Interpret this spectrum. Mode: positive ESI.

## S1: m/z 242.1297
# Abundant
242.1301 [precursor]
# Less abundant
95.0496 [C6H7O+] 105.0455 [C6H5N2+] 139.0913
# Low abundance
99.0288 107.0608 [C6H7N2+] 109.1016 [C8H13+] 150.0752 156.0789 165.1250 181.1633 186.9825 225.1029 [C14H13N2O+] 227.1055 [C13H13N3O+•]
Likely formula C14H15N3O ([M+H]+, ion C14H16N3O+). (p = 0.74). RT = 7.3 min

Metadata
Source: Mus musculus
Acquired on: Bruker impact HD (Q-TOF)
Time: embryonic day 17.5
Material: colon
Study: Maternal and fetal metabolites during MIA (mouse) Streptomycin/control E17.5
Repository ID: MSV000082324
